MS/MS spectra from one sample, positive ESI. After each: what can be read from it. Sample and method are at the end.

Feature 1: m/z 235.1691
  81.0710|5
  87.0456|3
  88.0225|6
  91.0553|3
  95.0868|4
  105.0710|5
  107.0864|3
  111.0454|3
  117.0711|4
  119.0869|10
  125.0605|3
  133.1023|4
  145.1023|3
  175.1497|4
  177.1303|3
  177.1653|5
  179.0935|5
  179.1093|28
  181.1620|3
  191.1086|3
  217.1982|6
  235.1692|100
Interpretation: The ion is C15H23O2+. A better scan would help confirm this. RT = 0.5 min

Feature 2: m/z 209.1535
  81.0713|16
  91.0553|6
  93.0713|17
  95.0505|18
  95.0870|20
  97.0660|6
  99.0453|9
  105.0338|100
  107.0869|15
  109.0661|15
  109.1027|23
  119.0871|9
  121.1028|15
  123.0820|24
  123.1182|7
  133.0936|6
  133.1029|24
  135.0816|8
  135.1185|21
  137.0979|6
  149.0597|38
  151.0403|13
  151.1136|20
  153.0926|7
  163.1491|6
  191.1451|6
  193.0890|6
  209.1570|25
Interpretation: The ion is C13H21O2+. A better scan would help confirm this. RT = 0.5 min

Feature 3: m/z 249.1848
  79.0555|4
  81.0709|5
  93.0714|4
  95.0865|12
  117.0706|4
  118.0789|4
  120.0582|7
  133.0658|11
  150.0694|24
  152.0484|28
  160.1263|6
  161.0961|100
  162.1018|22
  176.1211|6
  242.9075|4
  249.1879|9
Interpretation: Ion C16H25O2+, likely [M+H]+ of C16H24O2; structure open. A better scan would help confirm this. (p = 0.91). RT = 0.5 min.
Fragment ions: 249.1879 C16H25O2+ precursor; 161.0961 C11H13O+ (C5H12O lost); 133.0658 C9H9O+ (C7H16O lost); 117.0706 C9H9+ (C7H16O2 lost); 95.0865 C7H11+ (C9H14O2 lost); 81.0709 C6H9+ (C10H16O2 lost)

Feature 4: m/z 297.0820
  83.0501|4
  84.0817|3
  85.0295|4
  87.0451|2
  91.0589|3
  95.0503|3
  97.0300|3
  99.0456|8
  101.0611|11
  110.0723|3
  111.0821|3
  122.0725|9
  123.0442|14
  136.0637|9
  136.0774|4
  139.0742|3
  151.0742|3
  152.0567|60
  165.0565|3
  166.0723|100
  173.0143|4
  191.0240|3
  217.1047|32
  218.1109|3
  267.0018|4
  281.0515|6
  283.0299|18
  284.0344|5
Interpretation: Fragments with one fitting formula: 166.0723 C6H8N5O+. No formula scored well. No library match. RT = 0.5 min

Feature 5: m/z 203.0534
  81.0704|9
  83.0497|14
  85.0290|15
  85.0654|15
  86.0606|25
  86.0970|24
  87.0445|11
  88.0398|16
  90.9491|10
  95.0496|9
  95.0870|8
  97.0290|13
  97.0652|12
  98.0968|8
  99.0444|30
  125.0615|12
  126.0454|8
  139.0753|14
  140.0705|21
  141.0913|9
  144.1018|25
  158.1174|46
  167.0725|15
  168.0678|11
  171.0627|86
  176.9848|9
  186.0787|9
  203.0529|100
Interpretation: Best ion formula, uncertain: C7H8N4NaO2+. This ion alone may not settle the call. RT = 0.5 min

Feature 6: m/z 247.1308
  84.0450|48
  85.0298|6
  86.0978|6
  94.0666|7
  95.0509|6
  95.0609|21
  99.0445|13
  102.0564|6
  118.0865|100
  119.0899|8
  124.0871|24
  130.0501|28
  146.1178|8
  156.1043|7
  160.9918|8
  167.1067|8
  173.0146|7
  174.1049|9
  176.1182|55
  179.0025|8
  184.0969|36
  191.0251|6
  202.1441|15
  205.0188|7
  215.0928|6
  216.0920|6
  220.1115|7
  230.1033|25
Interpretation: Fragments with one fitting formula: 146.1178 C7H16NO2+, 130.0501 C5H8NO3+, 124.0871 C6H10N3+, 118.0865 C5H12NO2+, 99.0445 C5H7O2+, 95.0609 C5H7N2+, 84.0450 C4H6NO+. Possible markers: 84.0450 (glutamate or glutamine fragment). No formula scored well. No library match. RT = 0.5 min

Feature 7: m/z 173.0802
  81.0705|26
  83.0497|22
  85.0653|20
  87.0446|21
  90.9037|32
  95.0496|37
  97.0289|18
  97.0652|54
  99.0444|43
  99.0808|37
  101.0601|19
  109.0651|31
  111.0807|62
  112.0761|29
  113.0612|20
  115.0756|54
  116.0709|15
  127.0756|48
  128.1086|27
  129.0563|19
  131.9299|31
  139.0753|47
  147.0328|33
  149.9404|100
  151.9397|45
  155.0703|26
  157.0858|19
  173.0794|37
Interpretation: Best ion formula, uncertain: C8H13O4+. A better scan would help confirm this. (p = 0.76). RT = 0.5 min.
Fragment ions: 173.0794 C8H13O4+ precursor; 155.0703 C8H11O3+ (H2O lost); 127.0756 C7H11O2+ (CH2O2 lost); 115.0756 C6H11O2+ (C2H2O2 lost); 111.0807 C7H11O+ (CH2O3 lost); 109.0651 C7H9O+ (CH2O2 + H2O lost); 101.0601 C5H9O2+ (C3H4O2 lost); 99.0808 C6H11O+ (C2H2O3 lost); 99.0444 C5H7O2+ (C3H6O2 lost); 97.0652 C6H9O+ (C2H4O3 lost); 97.0289 C5H5O2+ (C3H8O2 lost); 95.0496 C6H7O+ (C2H6O3 lost); 87.0446 C4H7O2+ (C4H6O2 lost); 85.0653 C5H9O+ (C3H4O3 lost); 83.0497 C5H7O+ (C3H6O3 lost); 81.0705 C6H9+ (C2H4O4 lost)

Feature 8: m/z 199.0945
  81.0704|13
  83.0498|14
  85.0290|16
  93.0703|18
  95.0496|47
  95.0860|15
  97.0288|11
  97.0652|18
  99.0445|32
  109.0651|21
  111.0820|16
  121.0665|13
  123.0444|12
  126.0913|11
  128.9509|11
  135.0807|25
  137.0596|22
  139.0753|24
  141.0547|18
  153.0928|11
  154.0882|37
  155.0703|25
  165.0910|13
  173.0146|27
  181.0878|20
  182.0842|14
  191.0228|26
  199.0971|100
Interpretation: Fragments with one fitting formula: 155.0703 C8H11O3+, 141.0547 C7H9O3+, 126.0913 C7H12NO+, 123.0444 C7H7O2+. No formula scored well. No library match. RT = 0.5 min

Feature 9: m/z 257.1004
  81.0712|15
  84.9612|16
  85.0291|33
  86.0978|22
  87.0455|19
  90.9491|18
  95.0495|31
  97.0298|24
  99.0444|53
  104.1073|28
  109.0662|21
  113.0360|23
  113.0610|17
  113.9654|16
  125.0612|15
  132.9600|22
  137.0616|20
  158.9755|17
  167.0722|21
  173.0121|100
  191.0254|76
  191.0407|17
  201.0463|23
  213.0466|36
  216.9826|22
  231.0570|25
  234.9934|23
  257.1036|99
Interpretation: Fragments with one fitting formula: 104.1073 C5H14NO+, 99.0444 C5H7O2+, 95.0495 C6H7O+, 85.0291 C4H5O2+. Possible markers: 104.1073 (choline). No formula scored well. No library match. RT = 0.5 min

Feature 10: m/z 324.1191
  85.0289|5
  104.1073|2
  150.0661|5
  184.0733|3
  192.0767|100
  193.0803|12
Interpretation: Losses from the precursor: C5H8O4 to 192.0767. Ranked ion formulas (unconfirmed): C14H18N3O6+, score 0.86. Top candidate: [M+H]+ of C14H17N3O6. Assuming C14H18N3O6+: main product ions: 192.0767 C9H10N3O2+, 150.0661 C7H8N3O+, 85.0289 C4H5O2+. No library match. RT = 0.6 min

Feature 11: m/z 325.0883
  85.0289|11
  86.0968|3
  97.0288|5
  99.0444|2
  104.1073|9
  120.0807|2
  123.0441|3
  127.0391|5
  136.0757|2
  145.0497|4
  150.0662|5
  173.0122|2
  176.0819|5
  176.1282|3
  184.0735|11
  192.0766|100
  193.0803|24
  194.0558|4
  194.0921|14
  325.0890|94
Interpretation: Best ion formula, uncertain: C13H18NaO8+. A better scan would help confirm this. (p = 0.79). RT = 0.6 min.
Fragment ions: 325.0890 C13H18NaO8+ precursor; 184.0735 C9H12O4+•; 127.0391 C6H7O3+ (C7H11NaO5 lost); 97.0288 C5H5O2+; 85.0289 C4H5O2+

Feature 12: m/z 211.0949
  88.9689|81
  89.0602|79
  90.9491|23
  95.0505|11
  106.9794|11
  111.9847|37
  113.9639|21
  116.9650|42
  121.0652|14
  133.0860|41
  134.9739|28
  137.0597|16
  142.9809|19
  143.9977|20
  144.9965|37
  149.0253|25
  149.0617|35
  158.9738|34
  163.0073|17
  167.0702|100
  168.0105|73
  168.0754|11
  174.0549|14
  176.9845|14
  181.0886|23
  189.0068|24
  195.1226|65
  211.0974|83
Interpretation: Ion C11H15O4+, likely [M+H]+ of C11H14O4; structure open. Much of the strong signal is not assigned to this ion. RT = 0.6 min

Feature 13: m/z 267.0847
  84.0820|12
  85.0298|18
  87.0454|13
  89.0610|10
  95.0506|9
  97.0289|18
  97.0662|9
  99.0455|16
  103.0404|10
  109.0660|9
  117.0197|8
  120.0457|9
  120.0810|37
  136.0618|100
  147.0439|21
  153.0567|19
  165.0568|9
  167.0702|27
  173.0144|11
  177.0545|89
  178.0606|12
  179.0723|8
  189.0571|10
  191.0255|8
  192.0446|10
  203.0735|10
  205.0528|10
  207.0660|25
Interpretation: Fragments with one fitting formula: 136.0618 C5H6N5+, 120.0810 C8H10N+, 97.0289 C5H5O2+. Possible markers: 136.0618 (protonated adenine), 120.0810 (phenylalanine immonium). No formula scored well. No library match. RT = 0.6 min

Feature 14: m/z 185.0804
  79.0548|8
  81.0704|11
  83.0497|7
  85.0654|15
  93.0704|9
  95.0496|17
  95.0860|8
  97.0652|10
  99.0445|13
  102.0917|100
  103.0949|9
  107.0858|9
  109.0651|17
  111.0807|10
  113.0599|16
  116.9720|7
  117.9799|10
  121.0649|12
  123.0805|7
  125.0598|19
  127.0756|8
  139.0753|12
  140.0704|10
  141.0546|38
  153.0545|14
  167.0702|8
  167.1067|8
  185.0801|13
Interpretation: Ion C9H13O4+, likely [M+H]+ of C9H12O4; structure open. (p = 0.96). RT = 0.6 min.
Fragment ions: 185.0801 C9H13O4+ precursor; 167.0702 C9H11O3+ (H2O lost); 153.0545 C8H9O3+ (CH4O lost); 141.0546 C7H9O3+ (C2H4O lost); 139.0753 C8H11O2+ (CH2O2 lost); 127.0756 C7H11O2+ (C2H2O2 lost); 125.0598 C7H9O2+ (C2H4O2 lost); 121.0649 C8H9O+ (CH2O2 + H2O lost); 113.0599 C6H9O2+ (C3H4O2 lost); 111.0807 C7H11O+ (C2H2O3 lost); 109.0651 C7H9O+ (C2H4O3 lost); 107.0858 C8H11+ (CH2O4 lost); 99.0445 C5H7O2+ (C4H6O2 lost); 97.0652 C6H9O+ (C3H4O3 lost); 95.0860 C7H11+ (C2H2O4 lost); 95.0496 C6H7O+ (C3H6O3 lost); 93.0704 C7H9+ (C2H4O4 lost); 85.0654 C5H9O+ (C4H4O3 lost); 83.0497 C5H7O+ (C4H6O3 lost); 81.0704 C6H9+ (C3H4O4 lost); 79.0548 C6H7+ (C3H6O4 lost)

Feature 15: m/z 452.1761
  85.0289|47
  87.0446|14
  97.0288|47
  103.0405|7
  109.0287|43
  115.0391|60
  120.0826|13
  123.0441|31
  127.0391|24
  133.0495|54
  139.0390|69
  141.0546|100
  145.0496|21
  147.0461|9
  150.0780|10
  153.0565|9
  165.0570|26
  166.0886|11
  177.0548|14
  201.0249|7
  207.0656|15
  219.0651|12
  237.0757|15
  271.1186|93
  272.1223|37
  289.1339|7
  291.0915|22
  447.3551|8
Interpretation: Best ion formula, uncertain: C18H30NO12+. (p = 0.87). RT = 0.6 min.
Fragment ions: 291.0915 C8H19O11+ (C10H11NO lost); 271.1186 C13H19O6+ (C5H11NO6 lost); 237.0757 C12H13O5+; 219.0651 C12H11O4+; 207.0656 C11H11O4+; 201.0249 C4H9O9+; 177.0548 C10H9O3+; 165.0570 C12H7N+•; 145.0496 C6H9O4+; 141.0546 C7H9O3+; 139.0390 C7H7O3+; 133.0495 C5H9O4+; 127.0391 C6H7O3+; 123.0441 C7H7O2+; 115.0391 C5H7O3+; 109.0287 C6H5O2+; 97.0288 C5H5O2+; 87.0446 C4H7O2+; 85.0289 C4H5O2+

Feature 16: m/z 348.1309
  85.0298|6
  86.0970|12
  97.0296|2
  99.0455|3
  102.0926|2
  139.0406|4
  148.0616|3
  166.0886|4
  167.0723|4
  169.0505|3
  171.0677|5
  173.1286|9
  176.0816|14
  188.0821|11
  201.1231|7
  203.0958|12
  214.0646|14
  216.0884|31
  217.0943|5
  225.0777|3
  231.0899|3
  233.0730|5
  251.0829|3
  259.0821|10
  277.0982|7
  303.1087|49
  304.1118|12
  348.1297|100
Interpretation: Likely Kinetin Riboside, OCC1OC(n2cnc3c(NCc4ccco4)ncnc32)C(O)C1O or a close isomer (C15H17N5O5, [M+H]+). (p = 0.90). RT = 0.6 min.
Fragment ions: 348.1297 C15H18N5O5+ precursor; 303.1087 C14H15N4O4+ (CH3NO lost); 259.0821 C12H11N4O3+ (C3H7NO2 lost); 225.0777 C12H9N4O+ (C3H9NO4 lost); 216.0884 C10H10N5O+ (C5H8O4 lost); 188.0821 C10H10N3O+ (C5H8N2O4 lost); 176.0816 C9H10N3O+ (C6H8N2O4 lost); 148.0616 C6H6N5+; 86.0970 C5H12N+
Ranked candidates for C15H17N5O5 [M+H]+: Kinetin Riboside, OCC1OC(n2cnc3c(NCc4ccco4)ncnc32)C(O)C1O 47%; CC#Cc1nc(N)c2c(C(N)=O)cn(C3OC(CO)C(O)C3O)c2n1 6%; not listed 47%

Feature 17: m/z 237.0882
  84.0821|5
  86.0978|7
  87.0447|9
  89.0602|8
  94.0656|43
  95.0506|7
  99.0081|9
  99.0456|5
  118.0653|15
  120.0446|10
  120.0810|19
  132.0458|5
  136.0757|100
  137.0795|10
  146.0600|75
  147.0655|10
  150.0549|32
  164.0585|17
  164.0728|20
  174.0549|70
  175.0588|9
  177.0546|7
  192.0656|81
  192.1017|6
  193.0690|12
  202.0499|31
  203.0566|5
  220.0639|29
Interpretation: Likely calcium adduct ion: CaC7H19NO5+. (p = 0.56). RT = 0.6 min

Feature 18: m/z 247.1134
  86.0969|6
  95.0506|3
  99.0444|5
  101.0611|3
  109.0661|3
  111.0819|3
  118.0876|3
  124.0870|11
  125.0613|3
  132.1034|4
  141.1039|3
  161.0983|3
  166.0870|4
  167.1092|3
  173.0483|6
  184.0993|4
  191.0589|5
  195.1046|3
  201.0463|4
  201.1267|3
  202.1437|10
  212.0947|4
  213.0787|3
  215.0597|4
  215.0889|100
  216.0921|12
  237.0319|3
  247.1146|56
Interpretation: Fragments with one fitting formula: 99.0444 C5H7O2+, 86.0969 C5H12N+. No formula scored well. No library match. RT = 0.6 min

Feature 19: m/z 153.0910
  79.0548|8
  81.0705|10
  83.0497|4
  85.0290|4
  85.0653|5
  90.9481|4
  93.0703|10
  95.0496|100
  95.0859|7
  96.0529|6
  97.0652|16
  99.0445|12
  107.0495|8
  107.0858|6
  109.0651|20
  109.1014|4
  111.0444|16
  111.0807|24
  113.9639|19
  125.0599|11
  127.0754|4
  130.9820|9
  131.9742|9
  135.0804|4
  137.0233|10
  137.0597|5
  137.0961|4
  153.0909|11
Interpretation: Ion C9H13O2+, likely [M+H]+ of C9H12O2; structure open. (p = 0.70). RT = 0.6 min.
Fragment ions: 153.0909 C9H13O2+ precursor; 137.0597 C8H9O2+ (CH4 lost); 127.0754 C7H11O2+ (C2H2 lost); 125.0599 C7H9O2+ (C2H4 lost); 111.0807 C7H11O+ (C2H2O lost); 111.0444 C6H7O2+ (C3H6 lost); 109.1014 C8H13+ (CO2 lost); 109.0651 C7H9O+ (C2H4O lost); 107.0858 C8H11+ (CH2O2 lost); 107.0495 C7H7O+ (C2H6O lost); 99.0445 C5H7O2+ (C4H6 lost); 97.0652 C6H9O+ (C3H4O lost); 95.0859 C7H11+ (C2H2O2 lost); 95.0496 C6H7O+ (C3H6O lost); 93.0703 C7H9+ (C2H4O2 lost); 85.0653 C5H9O+ (C4H4O lost); 83.0497 C5H7O+ (C4H6O lost); 81.0705 C6H9+ (C3H4O2 lost); 79.0548 C6H7+ (C3H6O2 lost)

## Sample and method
Listed for the study as a whole: Homo sapiens, environmental samples
MS platform: Orbitrap (Q-Exactive)
Preparation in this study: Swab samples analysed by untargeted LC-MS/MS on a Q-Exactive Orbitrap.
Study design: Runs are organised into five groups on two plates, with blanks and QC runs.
Material: swab
Accession: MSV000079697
